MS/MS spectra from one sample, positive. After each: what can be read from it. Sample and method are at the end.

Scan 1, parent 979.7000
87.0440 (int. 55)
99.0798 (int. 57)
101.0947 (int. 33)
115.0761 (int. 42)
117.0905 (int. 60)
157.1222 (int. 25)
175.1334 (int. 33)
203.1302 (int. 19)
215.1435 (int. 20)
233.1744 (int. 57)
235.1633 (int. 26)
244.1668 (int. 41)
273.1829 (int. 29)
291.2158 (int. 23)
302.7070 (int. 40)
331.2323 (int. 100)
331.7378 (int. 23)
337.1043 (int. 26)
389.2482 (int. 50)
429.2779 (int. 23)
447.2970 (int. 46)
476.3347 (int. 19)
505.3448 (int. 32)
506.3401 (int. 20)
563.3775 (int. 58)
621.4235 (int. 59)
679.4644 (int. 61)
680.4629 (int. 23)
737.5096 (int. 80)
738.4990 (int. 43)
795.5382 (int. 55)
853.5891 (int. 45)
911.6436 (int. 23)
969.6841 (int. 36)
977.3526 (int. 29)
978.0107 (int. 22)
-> By mass alone: 157.1222 C9H17O2+, 117.0905 C6H13O2+, 99.0798 C6H11O+, 87.0440 C4H7O2+. Elutes at 605 s.

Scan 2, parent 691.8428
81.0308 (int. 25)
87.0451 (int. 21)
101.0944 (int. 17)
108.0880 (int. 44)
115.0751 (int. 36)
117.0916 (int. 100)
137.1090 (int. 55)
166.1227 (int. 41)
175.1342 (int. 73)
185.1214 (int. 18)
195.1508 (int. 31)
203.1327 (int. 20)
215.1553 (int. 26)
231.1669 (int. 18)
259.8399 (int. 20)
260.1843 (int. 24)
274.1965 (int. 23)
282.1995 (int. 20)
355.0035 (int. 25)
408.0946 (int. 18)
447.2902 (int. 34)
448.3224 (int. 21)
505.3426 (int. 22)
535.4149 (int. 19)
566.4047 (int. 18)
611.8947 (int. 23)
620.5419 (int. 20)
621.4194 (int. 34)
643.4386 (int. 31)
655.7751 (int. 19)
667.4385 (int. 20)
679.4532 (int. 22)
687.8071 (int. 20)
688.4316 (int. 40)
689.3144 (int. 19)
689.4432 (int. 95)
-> By mass alone: 166.1227 C10H16NO+, 115.0751 C6H11O2+. Elutes at 636 s.

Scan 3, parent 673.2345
181.0494 (int. 100) [C9H9O4+]
182.0535 (int. 13)
185.0793 (int. 10)
197.0825 (int. 5)
199.0612 (int. 11)
277.1087 (int. 5)
313.1288 (int. 6)
325.0921 (int. 6) [C15H17O8+]
343.1025 (int. 20) [C15H19O9+]
-> Ion formula probably C30H41O17+. Another ion of the same compound would help confirm this. Elutes at 175 s.

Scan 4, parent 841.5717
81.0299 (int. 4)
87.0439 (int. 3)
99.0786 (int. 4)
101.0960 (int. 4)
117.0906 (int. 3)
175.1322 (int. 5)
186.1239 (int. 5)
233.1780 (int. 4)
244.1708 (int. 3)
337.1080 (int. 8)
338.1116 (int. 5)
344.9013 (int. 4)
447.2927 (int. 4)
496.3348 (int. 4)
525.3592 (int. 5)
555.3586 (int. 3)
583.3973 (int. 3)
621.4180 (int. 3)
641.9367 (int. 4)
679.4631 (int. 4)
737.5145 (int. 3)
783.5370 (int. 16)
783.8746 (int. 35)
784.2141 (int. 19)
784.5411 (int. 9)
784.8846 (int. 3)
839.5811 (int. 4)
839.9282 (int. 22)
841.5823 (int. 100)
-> By mass alone: 117.0906 C6H13O2+, 101.0960 C6H13O+, 87.0439 C4H7O2+. Elutes at 589 s.

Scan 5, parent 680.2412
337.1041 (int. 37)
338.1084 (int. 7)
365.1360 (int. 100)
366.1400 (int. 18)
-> Unknown. Elutes at 93 s.

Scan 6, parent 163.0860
95.0516 (int. 5)
105.0335 (int. 100) [C7H5O+ (C2H6N2 lost)]
113.9604 (int. 5)
117.9580 (int. 4)
131.9316 (int. 7)
140.0379 (int. 6)
144.9438 (int. 7)
145.0123 (int. 5)
146.9740 (int. 7)
-> Ion C9H11N2O+, likely [M+H]+ of C9H10N2O; structure open. This scan alone may not settle the call. Elutes at 762 s.

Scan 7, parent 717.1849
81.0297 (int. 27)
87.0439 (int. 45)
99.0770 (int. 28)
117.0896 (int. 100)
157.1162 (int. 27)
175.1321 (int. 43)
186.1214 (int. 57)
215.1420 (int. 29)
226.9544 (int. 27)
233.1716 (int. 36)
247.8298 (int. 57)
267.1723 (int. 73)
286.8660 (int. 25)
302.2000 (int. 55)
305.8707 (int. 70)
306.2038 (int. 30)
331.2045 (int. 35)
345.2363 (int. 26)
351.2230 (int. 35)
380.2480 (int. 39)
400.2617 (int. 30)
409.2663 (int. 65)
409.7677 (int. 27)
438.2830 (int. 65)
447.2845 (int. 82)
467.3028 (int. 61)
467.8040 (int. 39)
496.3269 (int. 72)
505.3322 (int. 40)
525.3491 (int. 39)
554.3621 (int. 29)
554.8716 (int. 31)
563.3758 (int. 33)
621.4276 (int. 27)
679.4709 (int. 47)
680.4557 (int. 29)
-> By mass alone: 87.0439 C4H7O2+. Elutes at 654 s.

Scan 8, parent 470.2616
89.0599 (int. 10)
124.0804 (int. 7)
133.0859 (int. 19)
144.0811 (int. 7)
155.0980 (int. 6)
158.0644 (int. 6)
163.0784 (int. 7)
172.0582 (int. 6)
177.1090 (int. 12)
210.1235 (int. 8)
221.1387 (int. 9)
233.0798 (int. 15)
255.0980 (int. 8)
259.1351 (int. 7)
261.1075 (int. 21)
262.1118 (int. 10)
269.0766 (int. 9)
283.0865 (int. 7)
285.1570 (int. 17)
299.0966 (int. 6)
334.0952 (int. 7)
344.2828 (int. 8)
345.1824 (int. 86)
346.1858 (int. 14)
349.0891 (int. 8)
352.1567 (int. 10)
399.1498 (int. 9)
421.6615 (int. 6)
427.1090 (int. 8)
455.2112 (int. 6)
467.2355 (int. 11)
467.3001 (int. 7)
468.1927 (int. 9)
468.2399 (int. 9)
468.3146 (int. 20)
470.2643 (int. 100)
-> By mass alone: 133.0859 C6H13O3+, 89.0599 C4H9O2+. Commonly read as 133.0859 (polyethylene glycol unit), though other structures fit. Elutes at 196 s.

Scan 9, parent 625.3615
87.0428 (int. 6)
89.0592 (int. 10)
107.0497 (int. 8) [C7H7O+]
133.0852 (int. 13)
177.1125 (int. 10)
181.0527 (int. 5)
188.1027 (int. 8) [C7H14N3O3+]
210.1158 (int. 6)
211.1220 (int. 5) [C14H15N2+]
221.1415 (int. 5)
231.1197 (int. 7)
232.1282 (int. 10) [C9H18N3O4+]
276.1509 (int. 9)
285.1579 (int. 12)
289.1566 (int. 6)
301.1578 (int. 11) [C22H21O+]
303.1734 (int. 7) [C22H23O+]
309.1629 (int. 5) [C24H21+]
329.1510 (int. 10)
343.1659 (int. 23) [C22H21N3O+•]
344.1740 (int. 49) [C22H22N3O+]
344.2227 (int. 5)
345.1735 (int. 6)
461.7747 (int. 6)
466.2420 (int. 5)
468.2485 (int. 84) [C26H34N3O5+]
469.2558 (int. 28)
508.8269 (int. 6)
593.3318 (int. 100) [C33H45N4O6+ (CH4O lost)]
594.3406 (int. 32) [C33H46N4O6+•]
595.3414 (int. 6)
615.3704 (int. 6)
622.2789 (int. 5)
622.3694 (int. 6)
623.3416 (int. 9)
625.3582 (int. 76) [precursor]
-> Ion C34H49N4O7+, likely [M+H]+ of C34H48N4O7; structure open. Likely class: Tetrapyrroles and derivatives. This scan alone may not settle the call. Elutes at 209 s.

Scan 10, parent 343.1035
105.0325 (int. 28) [C7H5O+]
147.0853 (int. 5)
163.0332 (int. 5)
163.0756 (int. 100) [C10H11O2+]
164.0772 (int. 17)
181.0479 (int. 6)
207.1413 (int. 4)
219.0715 (int. 5)
240.0138 (int. 4)
252.9989 (int. 5)
309.7051 (int. 5)
311.7164 (int. 5)
-> Ion formula probably C16H15N4O5+. Elutes at 231 s.

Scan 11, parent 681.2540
337.1058 (int. 44) [C20H17O5+]
338.1064 (int. 8)
365.1351 (int. 100) [C20H22NaO5+]
366.1389 (int. 11)
681.2494 (int. 11) [precursor]
-> Ion formula probably C34H42NaO13+. Another ion of the same compound would help confirm this. Elutes at 231 s.

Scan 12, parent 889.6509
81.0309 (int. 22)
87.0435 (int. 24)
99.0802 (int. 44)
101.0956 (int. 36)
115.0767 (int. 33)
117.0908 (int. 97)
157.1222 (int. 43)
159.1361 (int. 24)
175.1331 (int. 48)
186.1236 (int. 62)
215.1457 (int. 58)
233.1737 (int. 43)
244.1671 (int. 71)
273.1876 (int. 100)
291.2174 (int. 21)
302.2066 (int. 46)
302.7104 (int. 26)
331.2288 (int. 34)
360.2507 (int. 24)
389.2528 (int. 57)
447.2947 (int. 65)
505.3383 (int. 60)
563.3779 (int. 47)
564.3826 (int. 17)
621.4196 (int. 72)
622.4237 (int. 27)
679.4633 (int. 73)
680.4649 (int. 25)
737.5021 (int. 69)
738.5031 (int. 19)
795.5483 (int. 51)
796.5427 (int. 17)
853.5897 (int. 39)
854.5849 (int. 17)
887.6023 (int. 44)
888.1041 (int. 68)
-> By mass alone: 157.1222 C9H17O2+, 117.0908 C6H13O2+, 101.0956 C6H13O+, 99.0802 C6H11O+, 87.0435 C4H7O2+. Elutes at 563 s.

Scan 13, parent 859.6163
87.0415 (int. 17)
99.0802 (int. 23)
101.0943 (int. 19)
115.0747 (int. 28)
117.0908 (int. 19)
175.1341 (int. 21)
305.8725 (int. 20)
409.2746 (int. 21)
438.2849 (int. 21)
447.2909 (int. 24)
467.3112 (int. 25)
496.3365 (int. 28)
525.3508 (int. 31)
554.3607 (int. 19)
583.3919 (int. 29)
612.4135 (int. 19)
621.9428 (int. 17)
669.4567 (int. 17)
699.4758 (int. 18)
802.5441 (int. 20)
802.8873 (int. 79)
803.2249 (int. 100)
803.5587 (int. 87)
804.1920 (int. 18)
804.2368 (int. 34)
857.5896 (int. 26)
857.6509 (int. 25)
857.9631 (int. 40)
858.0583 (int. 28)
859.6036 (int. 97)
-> By mass alone: 117.0908 C6H13O2+, 115.0747 C6H11O2+, 99.0802 C6H11O+. Elutes at 624 s.

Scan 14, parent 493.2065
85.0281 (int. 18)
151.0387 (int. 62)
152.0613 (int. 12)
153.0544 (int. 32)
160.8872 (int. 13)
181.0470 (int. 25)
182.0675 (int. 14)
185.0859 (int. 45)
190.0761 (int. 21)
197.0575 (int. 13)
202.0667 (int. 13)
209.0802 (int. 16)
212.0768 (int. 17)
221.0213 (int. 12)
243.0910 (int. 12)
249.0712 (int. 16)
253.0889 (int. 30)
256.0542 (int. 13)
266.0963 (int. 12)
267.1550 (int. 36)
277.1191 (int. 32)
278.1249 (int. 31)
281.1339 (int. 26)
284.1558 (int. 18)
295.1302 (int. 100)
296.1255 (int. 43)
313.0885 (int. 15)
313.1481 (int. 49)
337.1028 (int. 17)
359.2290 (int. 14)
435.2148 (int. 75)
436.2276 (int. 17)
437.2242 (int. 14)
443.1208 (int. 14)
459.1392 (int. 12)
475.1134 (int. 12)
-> By mass alone: 153.0544 C8H9O3+, 85.0281 C4H5O2+. Elutes at 156 s.

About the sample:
Sample origin: Homo sapiens
MS platform: maXis
Run details: material: feces
Dataset: Danone fermentation study
